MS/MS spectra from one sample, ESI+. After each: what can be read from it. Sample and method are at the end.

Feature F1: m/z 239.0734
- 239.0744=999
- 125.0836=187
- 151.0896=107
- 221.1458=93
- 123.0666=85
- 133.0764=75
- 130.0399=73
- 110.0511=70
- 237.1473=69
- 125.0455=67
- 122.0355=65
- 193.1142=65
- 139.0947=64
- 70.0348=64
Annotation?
Not annotated. Elutes at 2.8 min.

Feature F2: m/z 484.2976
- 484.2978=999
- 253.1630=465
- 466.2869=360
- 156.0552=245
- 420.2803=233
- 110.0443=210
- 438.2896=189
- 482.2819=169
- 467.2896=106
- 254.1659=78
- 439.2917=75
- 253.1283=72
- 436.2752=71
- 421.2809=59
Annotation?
Mass differences fit H2O to 466.2869, CH2O2 to 438.2896, CH2O2 + H2O to 420.2803. Fragments with one fitting formula: 156.0552 C9H6N3+. Tentative formulas, best first: C23H42N5O4S+, score 0.11. Elutes at 3.2 min.

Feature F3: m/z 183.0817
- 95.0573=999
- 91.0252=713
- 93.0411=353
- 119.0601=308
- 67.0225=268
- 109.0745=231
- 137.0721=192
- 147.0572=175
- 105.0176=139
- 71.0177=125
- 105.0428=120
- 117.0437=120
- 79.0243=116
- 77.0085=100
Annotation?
Unknown. Elutes at 3.3 min.

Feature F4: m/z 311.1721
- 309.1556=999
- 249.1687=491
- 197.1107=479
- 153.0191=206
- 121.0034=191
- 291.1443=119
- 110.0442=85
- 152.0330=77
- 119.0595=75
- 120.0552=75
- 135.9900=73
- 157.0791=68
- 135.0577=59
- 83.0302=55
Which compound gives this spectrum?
Fragments with one fitting formula: 120.0552 C6H6N3+. Elutes at 3.1 min.

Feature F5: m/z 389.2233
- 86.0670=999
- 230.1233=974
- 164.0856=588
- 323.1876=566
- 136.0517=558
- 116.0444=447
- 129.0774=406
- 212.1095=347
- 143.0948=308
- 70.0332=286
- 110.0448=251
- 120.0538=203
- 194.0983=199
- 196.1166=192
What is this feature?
Unknown. Elutes at 2.4 min.

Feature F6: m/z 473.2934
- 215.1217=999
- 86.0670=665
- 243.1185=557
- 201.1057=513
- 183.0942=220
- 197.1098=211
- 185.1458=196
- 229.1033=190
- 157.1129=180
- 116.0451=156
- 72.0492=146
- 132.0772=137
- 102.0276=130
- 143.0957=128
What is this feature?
Unknown. Elutes at 3.0 min.

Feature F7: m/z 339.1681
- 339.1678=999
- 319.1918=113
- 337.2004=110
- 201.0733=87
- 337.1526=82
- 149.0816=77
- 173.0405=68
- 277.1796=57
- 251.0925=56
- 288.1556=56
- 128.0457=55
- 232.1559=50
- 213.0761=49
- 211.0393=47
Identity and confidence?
Not annotated. Elutes at 3.1 min.

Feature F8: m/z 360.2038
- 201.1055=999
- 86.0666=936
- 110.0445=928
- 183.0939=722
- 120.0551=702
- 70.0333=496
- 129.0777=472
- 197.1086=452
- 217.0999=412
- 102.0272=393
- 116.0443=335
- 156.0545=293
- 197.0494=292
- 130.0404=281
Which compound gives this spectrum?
Fragments with one fitting formula: 120.0551 C6H6N3+. Elutes at 2.4 min.

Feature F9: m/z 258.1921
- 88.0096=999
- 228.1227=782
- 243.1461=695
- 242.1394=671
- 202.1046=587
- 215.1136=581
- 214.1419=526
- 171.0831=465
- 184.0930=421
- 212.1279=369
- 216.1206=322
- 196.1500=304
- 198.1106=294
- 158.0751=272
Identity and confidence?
Unknown. Elutes at 3.3 min.

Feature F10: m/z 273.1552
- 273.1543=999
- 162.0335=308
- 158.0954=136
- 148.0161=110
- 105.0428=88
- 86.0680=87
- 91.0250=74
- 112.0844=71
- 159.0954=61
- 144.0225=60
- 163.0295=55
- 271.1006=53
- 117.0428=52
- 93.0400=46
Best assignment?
Unknown. Elutes at 3.0 min.

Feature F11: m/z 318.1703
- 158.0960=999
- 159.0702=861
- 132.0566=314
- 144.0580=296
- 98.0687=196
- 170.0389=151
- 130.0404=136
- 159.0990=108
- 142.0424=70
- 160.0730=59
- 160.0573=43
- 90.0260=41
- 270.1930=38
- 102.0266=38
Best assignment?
Best ion formula, uncertain: C18H24NO4+. A better scan would help confirm this. Elutes at 2.9 min.

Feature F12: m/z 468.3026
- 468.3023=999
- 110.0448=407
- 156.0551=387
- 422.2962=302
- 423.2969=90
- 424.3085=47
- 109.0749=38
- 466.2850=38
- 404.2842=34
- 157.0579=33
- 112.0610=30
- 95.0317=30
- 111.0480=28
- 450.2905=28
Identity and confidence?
Mass differences fit CH2O2 to 422.2962. Fragments with one fitting formula: 156.0551 C9H6N3+. Elutes at 3.4 min.

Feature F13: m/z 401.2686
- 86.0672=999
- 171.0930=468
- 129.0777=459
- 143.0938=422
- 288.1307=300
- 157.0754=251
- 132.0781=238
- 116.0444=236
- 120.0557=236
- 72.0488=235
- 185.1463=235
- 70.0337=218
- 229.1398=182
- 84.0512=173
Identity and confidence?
Fragments with one fitting formula: 157.0754 C10H9N2+. Elutes at 2.9 min.

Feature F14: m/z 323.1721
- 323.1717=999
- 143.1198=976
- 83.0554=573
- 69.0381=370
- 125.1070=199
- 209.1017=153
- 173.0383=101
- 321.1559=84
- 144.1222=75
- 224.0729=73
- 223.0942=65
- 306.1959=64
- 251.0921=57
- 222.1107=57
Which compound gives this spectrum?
Fragments with one fitting formula: 125.1070 C7H13N2+. Elutes at 3.4 min.

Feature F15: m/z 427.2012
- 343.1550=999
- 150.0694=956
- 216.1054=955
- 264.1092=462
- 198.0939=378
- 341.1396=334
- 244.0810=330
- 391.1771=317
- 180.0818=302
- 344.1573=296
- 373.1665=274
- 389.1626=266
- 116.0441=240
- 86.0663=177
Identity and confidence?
No confident match or formula. Elutes at 2.2 min.

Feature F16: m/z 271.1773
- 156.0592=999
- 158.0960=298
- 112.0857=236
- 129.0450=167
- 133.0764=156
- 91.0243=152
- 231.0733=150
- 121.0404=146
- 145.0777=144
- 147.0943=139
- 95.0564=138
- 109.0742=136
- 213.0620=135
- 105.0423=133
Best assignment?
Fragments with one fitting formula: 133.0764 C8H9N2+. Elutes at 3.1 min.

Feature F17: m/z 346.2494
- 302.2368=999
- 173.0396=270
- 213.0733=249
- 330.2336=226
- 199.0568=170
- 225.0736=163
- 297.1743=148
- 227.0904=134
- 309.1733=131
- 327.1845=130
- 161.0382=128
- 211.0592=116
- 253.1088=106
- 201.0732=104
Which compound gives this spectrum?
No annotation. Elutes at 3.4 min.

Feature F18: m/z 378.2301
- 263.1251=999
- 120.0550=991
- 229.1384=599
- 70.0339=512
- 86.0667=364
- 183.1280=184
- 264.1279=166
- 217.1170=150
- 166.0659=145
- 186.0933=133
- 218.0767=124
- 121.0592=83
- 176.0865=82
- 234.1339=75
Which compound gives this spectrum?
Fragments with one fitting formula: 166.0659 C12H8N+, 120.0550 C6H6N3+. Elutes at 3.0 min.

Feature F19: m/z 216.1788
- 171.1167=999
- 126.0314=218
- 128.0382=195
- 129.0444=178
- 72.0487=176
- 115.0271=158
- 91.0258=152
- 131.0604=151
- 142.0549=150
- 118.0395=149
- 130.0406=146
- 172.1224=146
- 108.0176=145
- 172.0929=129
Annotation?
Unassigned. Elutes at 3.3 min.

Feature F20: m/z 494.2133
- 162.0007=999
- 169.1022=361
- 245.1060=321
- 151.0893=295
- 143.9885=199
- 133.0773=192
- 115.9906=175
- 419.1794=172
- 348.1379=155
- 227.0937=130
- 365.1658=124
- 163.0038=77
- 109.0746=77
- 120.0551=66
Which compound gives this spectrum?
Mass differences fit C2H5NO2 to 419.1794. Fragments with one fitting formula: 120.0551 C6H6N3+. Elutes at 2.7 min.

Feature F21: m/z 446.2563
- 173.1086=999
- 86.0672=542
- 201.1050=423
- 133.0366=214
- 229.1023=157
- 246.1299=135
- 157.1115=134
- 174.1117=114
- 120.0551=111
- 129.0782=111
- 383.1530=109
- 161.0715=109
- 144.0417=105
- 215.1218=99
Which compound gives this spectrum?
Fragments with one fitting formula: 120.0551 C6H6N3+. Elutes at 2.5 min.

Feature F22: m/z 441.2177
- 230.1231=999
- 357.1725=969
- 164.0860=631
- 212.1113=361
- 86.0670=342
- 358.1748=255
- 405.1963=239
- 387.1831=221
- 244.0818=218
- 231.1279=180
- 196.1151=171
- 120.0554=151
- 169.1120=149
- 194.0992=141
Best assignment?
Mass differences fit 2 H2O to 405.1963. Fragments with one fitting formula: 120.0554 C6H6N3+. Elutes at 2.6 min.

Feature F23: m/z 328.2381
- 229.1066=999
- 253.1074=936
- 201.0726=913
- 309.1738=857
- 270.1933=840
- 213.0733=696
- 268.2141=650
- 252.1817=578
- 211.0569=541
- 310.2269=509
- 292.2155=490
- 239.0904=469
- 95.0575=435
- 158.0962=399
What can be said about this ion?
Mass differences fit H2O to 310.2269, 2 H2O to 292.2155. Fragments with one fitting formula: 158.0962 C11H12N+. Elutes at 3.3 min.

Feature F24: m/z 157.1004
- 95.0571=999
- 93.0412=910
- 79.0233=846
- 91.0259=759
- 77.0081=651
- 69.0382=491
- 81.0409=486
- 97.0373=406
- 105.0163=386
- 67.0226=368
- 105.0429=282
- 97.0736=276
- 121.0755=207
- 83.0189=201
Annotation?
No annotation. Elutes at 3.2 min.

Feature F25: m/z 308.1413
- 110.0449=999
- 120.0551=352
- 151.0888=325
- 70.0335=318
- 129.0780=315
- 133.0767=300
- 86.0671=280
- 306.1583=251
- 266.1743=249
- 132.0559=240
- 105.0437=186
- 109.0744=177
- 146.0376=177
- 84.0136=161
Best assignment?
Fragments with one fitting formula: 120.0551 C6H6N3+. Elutes at 2.7 min.

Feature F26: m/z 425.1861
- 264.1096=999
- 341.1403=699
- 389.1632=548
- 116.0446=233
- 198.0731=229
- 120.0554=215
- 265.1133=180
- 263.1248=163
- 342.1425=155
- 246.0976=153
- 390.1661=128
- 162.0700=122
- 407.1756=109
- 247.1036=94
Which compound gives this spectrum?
Mass differences fit H2O to 407.1756, 2 H2O to 389.1632. Fragments with one fitting formula: 120.0554 C6H6N3+. Elutes at 2.5 min.

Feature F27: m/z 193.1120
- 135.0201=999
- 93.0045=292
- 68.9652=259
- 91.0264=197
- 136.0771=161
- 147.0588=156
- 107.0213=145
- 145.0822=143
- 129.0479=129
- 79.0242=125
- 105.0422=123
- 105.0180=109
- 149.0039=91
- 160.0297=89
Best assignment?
No confident match or formula. Elutes at 3.2 min.

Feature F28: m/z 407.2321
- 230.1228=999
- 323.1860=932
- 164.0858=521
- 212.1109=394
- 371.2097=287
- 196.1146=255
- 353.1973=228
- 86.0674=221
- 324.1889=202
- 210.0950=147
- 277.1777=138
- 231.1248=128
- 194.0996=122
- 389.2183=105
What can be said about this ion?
Mass differences fit 2 H2O to 371.2097. Elutes at 2.3 min.

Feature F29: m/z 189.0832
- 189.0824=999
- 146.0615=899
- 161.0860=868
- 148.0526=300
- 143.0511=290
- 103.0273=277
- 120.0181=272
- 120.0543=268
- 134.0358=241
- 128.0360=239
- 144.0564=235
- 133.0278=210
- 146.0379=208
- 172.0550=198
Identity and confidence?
Not annotated. Elutes at 3.4 min.

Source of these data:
Organism: Tricholoma pardinum
Acquired on: impact HD
Sample metadata: setting: wild collected, mushroom festival, rural; extract: methanol; material: mushroom fruiting body tissue
Dataset: Mount Pisgah Mushrooms 2019 Samples
Accession: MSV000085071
